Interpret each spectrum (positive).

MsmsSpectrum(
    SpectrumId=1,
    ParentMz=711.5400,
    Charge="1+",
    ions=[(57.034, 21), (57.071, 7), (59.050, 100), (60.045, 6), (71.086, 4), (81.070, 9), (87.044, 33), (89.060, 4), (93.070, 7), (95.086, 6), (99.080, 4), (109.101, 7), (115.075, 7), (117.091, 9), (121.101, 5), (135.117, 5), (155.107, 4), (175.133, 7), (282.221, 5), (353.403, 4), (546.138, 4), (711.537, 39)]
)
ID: Small ions: 135.117 C10H15+, 117.091 C6H13O2+, 109.101 C8H13+, 95.086 C7H11+, 93.070 C7H9+, 87.044 C4H7O2+, 81.070 C6H9+, 60.045 C2H6NO+, 59.050 C3H7O+, 57.071 C4H9+, 57.034 C3H5O+. Retention 6.4 min.

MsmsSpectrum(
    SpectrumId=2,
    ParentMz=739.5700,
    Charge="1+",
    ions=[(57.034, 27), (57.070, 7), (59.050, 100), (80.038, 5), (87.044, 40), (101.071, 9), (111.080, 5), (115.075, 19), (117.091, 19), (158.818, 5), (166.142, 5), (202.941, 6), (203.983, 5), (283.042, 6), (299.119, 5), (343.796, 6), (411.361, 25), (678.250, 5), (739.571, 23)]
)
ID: Small ions: 117.091 C6H13O2+, 115.075 C6H11O2+, 101.071 C4H9N2O+, 87.044 C4H7O2+, 59.050 C3H7O+, 57.070 C4H9+, 57.034 C3H5O+. Tentative formulas, best first: C40H81N2NaO6P+ 0.10. Retention 6.8 min.

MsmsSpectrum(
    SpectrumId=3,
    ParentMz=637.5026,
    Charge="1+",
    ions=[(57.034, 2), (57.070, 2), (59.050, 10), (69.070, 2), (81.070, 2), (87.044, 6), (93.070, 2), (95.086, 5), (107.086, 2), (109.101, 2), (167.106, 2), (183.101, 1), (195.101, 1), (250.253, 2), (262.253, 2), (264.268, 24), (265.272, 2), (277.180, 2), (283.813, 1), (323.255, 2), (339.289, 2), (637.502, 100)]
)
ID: Small ions: 109.101 C8H13+, 107.086 C8H11+, 95.086 C7H11+, 93.070 C7H9+, 87.044 C4H7O2+, 81.070 C6H9+, 69.070 C5H9+, 59.050 C3H7O+, 57.070 C4H9+, 57.034 C3H5O+. Retention 6.7 min.

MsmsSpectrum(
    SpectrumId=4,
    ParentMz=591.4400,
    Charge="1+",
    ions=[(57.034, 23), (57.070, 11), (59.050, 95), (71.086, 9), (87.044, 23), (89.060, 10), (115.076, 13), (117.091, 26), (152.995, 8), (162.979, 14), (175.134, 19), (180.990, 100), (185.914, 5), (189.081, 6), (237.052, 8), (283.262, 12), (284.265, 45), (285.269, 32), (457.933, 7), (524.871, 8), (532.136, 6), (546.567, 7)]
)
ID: Small ions: 117.091 C6H13O2+, 115.076 C6H11O2+, 89.060 C4H9O2+, 87.044 C4H7O2+, 71.086 C5H11+, 59.050 C3H7O+, 57.070 C4H9+, 57.034 C3H5O+. Retention 6.4 min.

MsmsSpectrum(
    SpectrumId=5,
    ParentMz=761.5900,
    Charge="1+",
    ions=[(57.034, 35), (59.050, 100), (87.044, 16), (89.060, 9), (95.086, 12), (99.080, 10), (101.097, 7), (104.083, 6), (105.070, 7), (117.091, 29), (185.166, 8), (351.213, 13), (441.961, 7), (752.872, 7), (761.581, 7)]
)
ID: Small ions: 117.091 C6H13O2+, 105.070 C8H9+, 101.097 C6H13O+, 99.080 C6H11O+, 95.086 C7H11+, 89.060 C4H9O2+, 87.044 C4H7O2+, 59.050 C3H7O+, 57.034 C3H5O+. Retention 6.8 min.

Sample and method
Organism or sample type: Homo sapiens
Instrument: Q Exactive
Study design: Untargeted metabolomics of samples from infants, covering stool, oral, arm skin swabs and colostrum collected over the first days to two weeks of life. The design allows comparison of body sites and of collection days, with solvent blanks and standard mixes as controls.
Sample: method: C18 reverse phase, positive ESI, Q Exactive; time: day 6; extract: ethanol-water (9:1); material: feces
Tags: SEED, untargeted metabolomics, fecal
Accession: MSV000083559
